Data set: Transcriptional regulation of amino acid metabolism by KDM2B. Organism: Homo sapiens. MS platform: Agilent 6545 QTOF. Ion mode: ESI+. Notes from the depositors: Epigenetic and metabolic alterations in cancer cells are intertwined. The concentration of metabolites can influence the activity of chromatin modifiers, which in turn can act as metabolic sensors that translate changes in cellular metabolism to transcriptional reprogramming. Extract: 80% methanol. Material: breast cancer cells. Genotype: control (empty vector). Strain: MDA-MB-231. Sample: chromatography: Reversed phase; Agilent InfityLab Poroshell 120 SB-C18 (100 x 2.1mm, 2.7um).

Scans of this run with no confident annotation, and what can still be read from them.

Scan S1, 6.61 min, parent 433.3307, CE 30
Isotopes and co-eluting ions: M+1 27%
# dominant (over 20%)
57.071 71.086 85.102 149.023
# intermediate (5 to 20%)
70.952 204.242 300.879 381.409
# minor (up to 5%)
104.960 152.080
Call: C27H45O4+; most likely C27H44O4 as [M+H]+. No structure assigned. Likely class: Benzene and substituted derivatives. Confidence 0.92.
Peak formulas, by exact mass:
- 57.071 C4H9+
- 71.086 C5H11+
- 85.102 C6H13+
- 149.023 C8H5O3+
Candidates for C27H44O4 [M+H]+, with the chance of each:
- CC(C)CCCCCCCOC(=O)c1ccccc1C(=O)OCCCCCCC(C)C, p=0.14
- 2-O-decyl 1-O-nonyl benzene-1,2-dicarboxylate, CCCCCCCCCCOC(=O)c1ccccc1C(=O)OCCCCCCCCC, p=0.09
- other, p=0.77

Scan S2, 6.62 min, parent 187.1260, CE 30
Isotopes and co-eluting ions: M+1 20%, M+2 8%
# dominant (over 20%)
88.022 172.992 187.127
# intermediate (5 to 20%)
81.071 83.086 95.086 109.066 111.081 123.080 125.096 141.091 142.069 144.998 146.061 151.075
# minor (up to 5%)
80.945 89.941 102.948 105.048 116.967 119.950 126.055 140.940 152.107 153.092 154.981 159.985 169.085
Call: C9H19N2S+; most likely C9H18N2S as [M+H]+. No structure assigned. Confidence 0.73.
Peak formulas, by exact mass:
- 81.071 C6H9+ loss of C3H10N2S
- 83.086 C6H11+ loss of C3H8N2S
- 88.022 C3H6NS+ loss of C6H13N
- 95.086 C7H11+ loss of C2H8N2S
- 105.048 C3H9N2S+ loss of C6H10
- 142.069 C7H12NS+ loss of C2H7N
- 187.127 C9H19N2S+ (precursor)
Candidates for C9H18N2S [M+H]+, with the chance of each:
- 3-cyclohexyl-1,1-dimethylthiourea, CN(C)C(=S)NC1CCCCC1, p=0.45
- other, p=0.55

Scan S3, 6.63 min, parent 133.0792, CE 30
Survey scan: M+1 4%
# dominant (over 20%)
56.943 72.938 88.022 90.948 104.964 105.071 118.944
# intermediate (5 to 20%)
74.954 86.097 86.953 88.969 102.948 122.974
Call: Best ion formula, uncertain: C5H13N2S+. Much of the strong signal is not assigned to this ion.

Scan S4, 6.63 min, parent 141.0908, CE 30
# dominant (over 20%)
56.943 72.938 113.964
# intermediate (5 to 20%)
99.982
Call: Best ion formula, uncertain: C8H13O2+. Much of the strong signal is not assigned to this ion.

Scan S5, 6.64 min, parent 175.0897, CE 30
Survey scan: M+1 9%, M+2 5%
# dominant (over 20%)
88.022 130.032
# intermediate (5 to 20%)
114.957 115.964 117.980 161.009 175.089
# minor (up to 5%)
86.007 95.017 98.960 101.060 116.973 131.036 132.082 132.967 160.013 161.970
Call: C7H15N2OS+; most likely C7H14N2OS as [M+H]+. No structure assigned. Confidence 0.89.
Peak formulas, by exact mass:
- 88.022 C3H6NS+ loss of C4H9NO
- 130.032 C5H8NOS+ loss of C2H7N
- 175.089 C7H15N2OS+ (precursor)
Candidates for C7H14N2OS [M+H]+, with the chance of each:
- N,N-dimethylmorpholine-4-carbothioamide, CN(C)C(=S)N1CCOCC1, p=0.37
- other, p=0.63

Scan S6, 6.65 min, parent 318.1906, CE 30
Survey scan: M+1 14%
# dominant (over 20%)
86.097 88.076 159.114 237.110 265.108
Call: Best ion formula, uncertain: C15H28NO6+. This scan alone may not settle the call. Confidence 0.82.
Peak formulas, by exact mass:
- 86.097 C5H12N+
- 88.076 C4H10NO+

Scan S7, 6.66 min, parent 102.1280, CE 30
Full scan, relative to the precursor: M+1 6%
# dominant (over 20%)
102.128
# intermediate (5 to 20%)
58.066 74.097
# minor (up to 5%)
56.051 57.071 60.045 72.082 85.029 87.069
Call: Likely Triethylamine, CCN(CC)CC (C6H15N, [M+H]+). Likely class: Organonitrogen compounds. Confidence 0.76.
Peak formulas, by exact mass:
- 57.071 C4H9+ loss of C2H7N
- 58.066 C3H8N+ loss of C3H8
- 72.082 C4H10N+ loss of C2H6
- 74.097 C4H12N+ loss of C2H4
- 102.128 C6H16N+ (precursor)
Candidates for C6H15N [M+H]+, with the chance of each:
- Triethylamine, CCN(CC)CC, p=0.76
- other, p=0.24

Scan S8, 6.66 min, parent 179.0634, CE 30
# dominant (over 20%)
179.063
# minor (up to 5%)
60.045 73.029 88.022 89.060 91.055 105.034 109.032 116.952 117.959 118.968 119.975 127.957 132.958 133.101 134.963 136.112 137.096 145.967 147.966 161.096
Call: Reads as inorganic or metal-containing ion. This scan alone may not settle the call. Confidence 0.78.

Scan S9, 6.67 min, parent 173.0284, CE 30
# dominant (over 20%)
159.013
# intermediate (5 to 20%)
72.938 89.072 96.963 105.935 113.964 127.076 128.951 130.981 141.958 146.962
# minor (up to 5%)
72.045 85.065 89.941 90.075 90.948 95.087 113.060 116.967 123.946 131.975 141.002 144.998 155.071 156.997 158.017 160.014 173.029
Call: Reads as inorganic or metal-containing ion. Confidence 0.80.

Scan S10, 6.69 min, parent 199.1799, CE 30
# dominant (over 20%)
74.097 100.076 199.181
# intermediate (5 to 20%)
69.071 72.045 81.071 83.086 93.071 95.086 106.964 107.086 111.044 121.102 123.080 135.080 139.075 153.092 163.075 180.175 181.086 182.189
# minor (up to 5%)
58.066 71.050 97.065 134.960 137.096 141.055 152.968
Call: C11H23N2O+; most likely C11H22N2O as [M+H]+. No structure assigned. Likely class: Organic carbonic acids and derivatives. Confidence 0.88.
Peak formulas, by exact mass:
- 69.071 C5H9+ loss of C6H14N2O
- 72.045 C3H6NO+ loss of C8H17N
- 74.097 C4H12N+ loss of C7H11NO
- 81.071 C6H9+ loss of C5H14N2O
- 83.086 C6H11+ loss of C5H12N2O
- 93.071 C7H9+ loss of C4H14N2O
- 95.086 C7H11+ loss of C4H12N2O
- 97.065 C6H9O+ loss of C5H14N2
- 100.076 C5H10NO+ loss of C6H13N
- 107.086 C8H11+ loss of C3H12N2O
- 121.102 C9H13+ loss of C2H10N2O
- 199.181 C11H23N2O+ (precursor)
Candidates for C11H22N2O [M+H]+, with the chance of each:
- 3-cyclohexyl-1,1-diethylurea, CCN(CC)C(=O)NC1CCCCC1, p=0.42
- 3-(cyclopentylmethyl)-1,1-diethylurea, CCN(CC)C(=O)NCC1CCCC1, p=0.06
- other, p=0.52

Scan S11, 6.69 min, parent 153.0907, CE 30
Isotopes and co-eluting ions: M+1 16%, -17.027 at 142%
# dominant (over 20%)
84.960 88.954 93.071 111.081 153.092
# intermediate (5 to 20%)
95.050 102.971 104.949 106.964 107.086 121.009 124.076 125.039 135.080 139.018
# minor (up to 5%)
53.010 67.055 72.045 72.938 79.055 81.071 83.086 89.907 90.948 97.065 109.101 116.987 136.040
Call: C9H13O2+; most likely C9H12O2 as [M+H]+. No structure assigned. Much of the strong signal is not assigned to this ion.

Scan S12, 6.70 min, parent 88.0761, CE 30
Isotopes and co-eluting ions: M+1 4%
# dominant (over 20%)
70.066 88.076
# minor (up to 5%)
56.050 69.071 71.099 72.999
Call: Composition C4H10NO+; not identified further. Confidence 0.92.
Peak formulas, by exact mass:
- 56.050 C3H6N+ loss of CH4O
- 70.066 C4H8N+ loss of H2O
- 88.076 C4H10NO+ (precursor)
Candidates, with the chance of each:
- Diethanolamine, OCCNCCO as [M+H-H2O]+, p=0.28
- 1,2-dimethylaziridin-2-ol, CN1CC1(C)O as [M+H]+, p=0.05
- 2-(1-Aziridinyl)ethanol, OCCN1CC1 as [M+H]+, p=0.04
- other, p=0.63

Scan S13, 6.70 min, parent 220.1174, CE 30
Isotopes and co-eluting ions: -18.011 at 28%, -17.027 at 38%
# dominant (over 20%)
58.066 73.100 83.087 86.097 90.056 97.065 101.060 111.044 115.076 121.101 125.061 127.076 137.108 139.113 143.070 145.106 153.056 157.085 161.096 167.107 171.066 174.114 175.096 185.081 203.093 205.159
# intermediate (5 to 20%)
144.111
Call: Composition C9H18NO5+; not identified further. Confidence 0.99.
Peak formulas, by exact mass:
- 83.087 C6H11+ loss of C3H7NO5
- 97.065 C6H9O+ loss of C3H9NO4
- 101.060 C5H9O2+ loss of C4H9NO3
- 111.044 C6H7O2+ loss of C3H11NO3
- 115.076 C6H11O2+ loss of C3H7NO3
- 125.061 C7H9O2+ loss of C2H9NO3
- 127.076 C7H11O2+ loss of C2H7NO3
- 143.070 C7H11O3+ loss of C2H7NO2
- 153.056 C8H9O3+ loss of CH9NO2
- 171.066 C8H11O4+ loss of CH7NO
- 174.114 C8H16NO3+ loss of CH2O2
- 185.081 C9H13O4+ loss of H2O + NH3
- 203.093 C9H15O5+ loss of NH3

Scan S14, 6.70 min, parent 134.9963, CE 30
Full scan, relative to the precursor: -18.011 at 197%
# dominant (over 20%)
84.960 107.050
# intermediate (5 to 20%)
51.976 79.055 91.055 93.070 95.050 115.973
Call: No confident formula. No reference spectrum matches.

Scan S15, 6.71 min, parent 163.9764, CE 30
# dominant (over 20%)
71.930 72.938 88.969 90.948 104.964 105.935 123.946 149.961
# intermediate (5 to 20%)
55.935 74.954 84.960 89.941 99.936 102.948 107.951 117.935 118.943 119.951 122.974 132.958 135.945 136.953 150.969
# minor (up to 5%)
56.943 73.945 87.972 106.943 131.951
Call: Reads as inorganic or metal-containing ion. Confidence 0.80.
